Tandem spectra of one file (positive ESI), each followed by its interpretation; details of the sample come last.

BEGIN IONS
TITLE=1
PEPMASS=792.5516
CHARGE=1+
55.0549 8 C4H7+
57.0705 24 C4H9+
67.0548 28 C5H7+
69.0704 7 C5H9+
71.0860 15 C5H11+
79.0546 22 C6H7+
81.0703 21 C6H9+
83.0859 5 C6H11+
85.1015 8 C6H13+
86.0967 16 C5H12N+
91.0545 36 C7H7+
93.0701 16 C7H9+
95.0494 6 C6H7O+
95.0858 20 C7H11+
97.1014 5 C7H13+
105.0700 15 C8H9+
107.0856 6 C8H11+
109.1013 8 C8H13+
117.0699 12 C9H9+
119.0855 8 C9H11+
124.9997 11 C2H6O4P+
129.0698 6 C10H9+
131.0854 12 C10H11+
133.1010 4
145.1009 5 C11H13+
184.0730 48 C5H15NO4P+
341.3040 5
651.5328 100
END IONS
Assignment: Ion formula probably C45H79NO8P+. Elutes at 336 s.

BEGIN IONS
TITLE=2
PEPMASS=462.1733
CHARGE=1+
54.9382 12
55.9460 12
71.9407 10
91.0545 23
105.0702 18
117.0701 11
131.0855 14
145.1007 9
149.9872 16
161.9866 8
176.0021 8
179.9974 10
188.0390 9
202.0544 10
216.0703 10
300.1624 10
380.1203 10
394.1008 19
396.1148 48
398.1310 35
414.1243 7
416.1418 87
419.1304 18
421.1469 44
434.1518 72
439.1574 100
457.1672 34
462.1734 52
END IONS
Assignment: Low-mass fragments fit 145.1007 C11H13+, 131.0855 C10H11+, 117.0701 C9H9+, 105.0702 C8H9+, 91.0545 C7H7+. No confident formula. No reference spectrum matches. Elutes at 336 s.

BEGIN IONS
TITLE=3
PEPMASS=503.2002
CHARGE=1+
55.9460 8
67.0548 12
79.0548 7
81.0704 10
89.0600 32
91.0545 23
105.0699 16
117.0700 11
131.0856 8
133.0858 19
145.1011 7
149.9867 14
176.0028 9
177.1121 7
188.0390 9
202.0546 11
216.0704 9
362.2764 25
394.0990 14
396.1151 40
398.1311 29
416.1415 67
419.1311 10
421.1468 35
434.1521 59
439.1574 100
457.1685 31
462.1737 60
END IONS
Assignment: Low-mass fragments fit 145.1011 C11H13+, 131.0856 C10H11+, 117.0700 C9H9+, 105.0699 C8H9+, 91.0545 C7H7+, 89.0600 C4H9O2+, 81.0704 C6H9+, 79.0548 C6H7+, 67.0548 C5H7+. No confident formula. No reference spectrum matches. Elutes at 337 s.

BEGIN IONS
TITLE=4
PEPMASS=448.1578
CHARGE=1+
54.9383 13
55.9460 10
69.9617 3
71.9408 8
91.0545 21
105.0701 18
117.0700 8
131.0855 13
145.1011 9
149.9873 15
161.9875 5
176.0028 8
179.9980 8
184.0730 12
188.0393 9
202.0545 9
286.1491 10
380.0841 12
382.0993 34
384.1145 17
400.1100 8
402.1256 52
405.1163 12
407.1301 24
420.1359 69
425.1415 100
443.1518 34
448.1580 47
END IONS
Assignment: Low-mass fragments fit 145.1011 C11H13+, 131.0855 C10H11+, 117.0700 C9H9+, 105.0701 C8H9+, 91.0545 C7H7+. No confident formula. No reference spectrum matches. Elutes at 337 s.

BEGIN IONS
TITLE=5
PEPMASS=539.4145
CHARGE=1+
87.0445 5 C4H7O2+
89.0600 100 C4H9O2+
130.0859 4
133.0858 51
177.1116 17
327.2008 5 C14H31O8+
371.2268 10 C16H35O9+ (loss of C12H24)
END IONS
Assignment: Tentatively Octaethylene glycol monododecyl ether, CCCCCCCCCCCCOCCOCCOCCOCCOCCOCCOCCOCCO or a related isomer (C28H58O9, [M+H]+). Likely class: Organooxygen compounds. Elutes at 338 s.
Structure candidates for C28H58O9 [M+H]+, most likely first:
- Octaethylene glycol monododecyl ether, CCCCCCCCCCCCOCCOCCOCCOCCOCCOCCOCCOCCO: 0.46
- something else: 0.54

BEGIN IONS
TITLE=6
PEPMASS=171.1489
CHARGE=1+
55.0549 25 C4H7+ (loss of C5H12N2O)
69.0703 7 C5H9+ (loss of C4H10N2O)
72.0449 86 C3H6NO+ (loss of C6H13N)
72.0813 5 C4H10N+ (loss of C5H9NO)
83.0859 27 C6H11+ (loss of C3H8N2O)
84.0447 41 C4H6NO+ (loss of C5H13N)
89.0713 84 C3H9N2O+ (loss of C6H10)
100.1123 70 C6H14N+ (loss of C3H5NO)
128.1431 6 C8H18N+ (loss of HNCO)
130.0499 31
143.0853 5
171.1489 100 C9H19N2O+ precursor
END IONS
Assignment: Likely formula C9H18N2O ([M+H]+, ion C9H19N2O+). Elutes at 339 s.

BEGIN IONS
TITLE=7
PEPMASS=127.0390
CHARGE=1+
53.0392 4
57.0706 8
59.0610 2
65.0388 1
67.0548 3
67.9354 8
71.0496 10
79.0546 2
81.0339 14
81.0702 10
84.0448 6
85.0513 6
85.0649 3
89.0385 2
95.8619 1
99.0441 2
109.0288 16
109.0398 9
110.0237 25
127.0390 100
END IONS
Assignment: Ion formula C6H7O3+; adduct and structure open. Elutes at 341 s.

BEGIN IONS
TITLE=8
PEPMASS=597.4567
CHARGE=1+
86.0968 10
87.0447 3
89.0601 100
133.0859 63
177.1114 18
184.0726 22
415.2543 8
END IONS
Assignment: Low-mass fragments fit 89.0601 C4H9O2+, 86.0968 C5H12N+. No confident formula. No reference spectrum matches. Elutes at 341 s.

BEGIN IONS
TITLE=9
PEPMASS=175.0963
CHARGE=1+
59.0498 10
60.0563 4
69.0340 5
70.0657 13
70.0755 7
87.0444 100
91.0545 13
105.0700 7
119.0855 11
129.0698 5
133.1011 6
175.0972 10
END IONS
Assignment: Low-mass fragments fit 87.0444 C4H7O2+, 70.0657 C4H8N+, 69.0340 C4H5O+, 59.0498 C3H7O+. No confident formula. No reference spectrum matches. Elutes at 342 s.

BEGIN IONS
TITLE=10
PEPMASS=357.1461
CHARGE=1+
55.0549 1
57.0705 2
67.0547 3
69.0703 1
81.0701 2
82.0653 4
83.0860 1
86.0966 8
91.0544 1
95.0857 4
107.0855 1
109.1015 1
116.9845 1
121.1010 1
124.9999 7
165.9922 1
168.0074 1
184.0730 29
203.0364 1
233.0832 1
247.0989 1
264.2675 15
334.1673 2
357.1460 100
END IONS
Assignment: Low-mass fragments fit 95.0857 C7H11+, 86.0966 C5H12N+, 82.0653 C5H8N+, 81.0701 C6H9+, 67.0547 C5H7+, 57.0705 C4H9+. No confident formula. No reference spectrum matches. Elutes at 343 s.

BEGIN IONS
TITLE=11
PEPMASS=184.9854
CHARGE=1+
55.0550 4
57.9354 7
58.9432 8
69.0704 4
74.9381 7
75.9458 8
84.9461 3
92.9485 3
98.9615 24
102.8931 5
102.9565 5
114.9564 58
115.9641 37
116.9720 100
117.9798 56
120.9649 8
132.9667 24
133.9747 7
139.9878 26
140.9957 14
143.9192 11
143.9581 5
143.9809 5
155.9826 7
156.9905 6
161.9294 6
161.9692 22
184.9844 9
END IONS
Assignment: Likely inorganic or metal-containing ion. Elutes at 344 s.

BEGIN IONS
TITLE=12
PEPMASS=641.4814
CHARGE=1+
55.0548 4 C4H7+
57.0705 12 C4H9+
67.0548 4 C5H7+
69.0704 3
71.0860 11 C5H11+
79.0547 5 C6H7+
81.0704 11 C6H9+
85.1015 4
87.0446 10 C4H7O2+
89.0600 100 C4H9O2+
91.0545 16 C7H7+
93.0700 5 C7H9+
95.0857 14 C7H11+
105.0699 6 C8H9+
117.0700 5 C9H9+
119.0853 3
131.0855 5 C10H11+
133.0858 74
157.0987 3
173.1327 3
177.1120 16
184.0725 4
197.1332 3
293.2255 11
311.2361 18 C22H31O+
313.2726 29
459.2766 4
END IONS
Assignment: Likely formula C33H68O11 ([M+H]+, ion C33H69O11+). Elutes at 345 s.
Structure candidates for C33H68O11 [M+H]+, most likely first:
- C13-Alcohol-10-ethoxylate, CCCCCCCCCCCCCOCCOCCOCCOCCOCCOCCOCCOCCOCCOCCO: 0.30
- CCCCCCCCCCCC(C)OCCOCCOCCOCCOCCOCCOCCOCCOCCOCCO: 0.06
- something else: 0.64

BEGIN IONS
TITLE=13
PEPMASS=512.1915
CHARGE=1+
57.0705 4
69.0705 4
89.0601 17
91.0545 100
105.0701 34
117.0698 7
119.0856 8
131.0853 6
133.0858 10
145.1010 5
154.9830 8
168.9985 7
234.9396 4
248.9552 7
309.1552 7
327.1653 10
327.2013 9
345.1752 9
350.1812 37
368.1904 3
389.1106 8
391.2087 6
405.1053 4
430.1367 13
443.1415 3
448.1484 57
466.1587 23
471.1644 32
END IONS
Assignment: Low-mass fragments fit 131.0853 C10H11+, 119.0856 C9H11+, 117.0698 C9H9+, 105.0701 C8H9+, 91.0545 C7H7+, 89.0601 C4H9O2+. No confident formula. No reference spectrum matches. Elutes at 345 s.

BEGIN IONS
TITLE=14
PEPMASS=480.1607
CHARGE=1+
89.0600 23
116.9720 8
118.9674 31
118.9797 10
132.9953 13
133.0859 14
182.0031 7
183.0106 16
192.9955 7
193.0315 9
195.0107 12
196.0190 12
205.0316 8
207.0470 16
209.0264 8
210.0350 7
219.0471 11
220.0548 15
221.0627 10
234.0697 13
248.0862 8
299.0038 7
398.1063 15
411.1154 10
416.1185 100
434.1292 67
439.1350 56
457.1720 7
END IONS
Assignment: Low-mass fragments fit 89.0600 C4H9O2+. No confident formula. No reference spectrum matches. Elutes at 349 s.

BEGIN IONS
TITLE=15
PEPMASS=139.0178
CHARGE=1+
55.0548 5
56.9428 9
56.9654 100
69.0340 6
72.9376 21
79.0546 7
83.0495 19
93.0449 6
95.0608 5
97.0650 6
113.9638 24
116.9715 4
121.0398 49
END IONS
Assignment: Likely calcium adduct ion: CaC4H7N2O+. A better scan would help confirm this. Elutes at 351 s.

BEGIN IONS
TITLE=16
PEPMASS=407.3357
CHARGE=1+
58.0657 5
71.0734 8
85.0888 13
86.0966 3
89.0600 100
91.0544 7 C7H7+
102.1153 26
133.0857 48
151.0960 6 C6H15O4+
177.1124 11
195.1217 7
239.1484 44 C10H23O6+ (loss of C12H24)
258.9939 11
259.9978 11
277.0049 15
278.0096 16
279.0157 6
313.2034 5
384.0954 6
384.1587 14
401.1650 6
402.1691 65
END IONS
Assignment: Tentatively Laureth-5, CCCCCCCCCCCCOCCOCCOCCOCCOCCO or a related isomer (C22H46O6, [M+H]+). Elutes at 353 s.
Structure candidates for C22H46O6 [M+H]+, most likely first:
- Laureth-5, CCCCCCCCCCCCOCCOCCOCCOCCOCCO: 0.14
- CCCCCCCCCCC(C)OCCOCCOCCOCCOCCO: 0.09
- something else: 0.77

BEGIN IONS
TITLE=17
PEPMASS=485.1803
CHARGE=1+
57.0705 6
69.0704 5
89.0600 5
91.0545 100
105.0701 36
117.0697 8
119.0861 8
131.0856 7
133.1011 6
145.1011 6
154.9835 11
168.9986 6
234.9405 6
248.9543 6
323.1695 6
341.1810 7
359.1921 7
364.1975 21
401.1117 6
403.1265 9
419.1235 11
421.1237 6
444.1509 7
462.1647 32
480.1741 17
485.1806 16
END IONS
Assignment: Low-mass fragments fit 145.1011 C11H13+, 131.0856 C10H11+, 119.0861 C9H11+, 117.0697 C9H9+, 105.0701 C8H9+, 91.0545 C7H7+, 57.0705 C4H9+. No confident formula. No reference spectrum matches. Elutes at 354 s.

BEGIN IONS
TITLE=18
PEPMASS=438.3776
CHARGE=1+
57.0705 9 C4H9+
70.0505 3
71.0860 5 C5H11+
89.0600 91
91.0545 11 C7H7+
105.0699 6 C8H9+
116.9719 6
133.0859 46
151.0962 4 C6H15O4+
177.1122 8
195.1218 4
239.1483 100 C10H23O6+ (loss of C13H29N)
241.9817 5
392.1475 4
415.1248 19
415.1738 10
433.1347 7
433.1851 25
END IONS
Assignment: Likely formula C23H48O6 ([M+NH4]+, ion C23H52NO6+). Elutes at 354 s.
Structure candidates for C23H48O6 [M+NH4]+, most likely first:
- CCCCCCCCCCCC(C)OCCOCCOCCOCCOCCO (in silico): 0.12
- 2-[2-[2-[2-(2-tridecoxyethoxy)ethoxy]ethoxy]ethoxy]ethanol, CCCCCCCCCCCCCOCCOCCOCCOCCOCCO: 0.09
- something else: 0.79

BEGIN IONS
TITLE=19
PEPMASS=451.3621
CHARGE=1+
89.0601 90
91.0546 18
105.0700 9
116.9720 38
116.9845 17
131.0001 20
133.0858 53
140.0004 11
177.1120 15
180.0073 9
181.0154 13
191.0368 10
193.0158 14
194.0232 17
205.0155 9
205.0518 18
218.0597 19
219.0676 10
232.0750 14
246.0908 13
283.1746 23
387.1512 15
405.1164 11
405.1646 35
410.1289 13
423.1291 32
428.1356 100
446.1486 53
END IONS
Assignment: Likely formula C24H50O7 ([M+H]+, ion C24H51O7+). Much of the strong signal is not assigned to this ion. Elutes at 356 s.

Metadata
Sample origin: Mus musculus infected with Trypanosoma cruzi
Mass spectrometer: q-exactive plus
Sample: material: left ventricle, inner wall; health: chronic Chagas disease; treatment: Trypanosoma cruzi infection
Data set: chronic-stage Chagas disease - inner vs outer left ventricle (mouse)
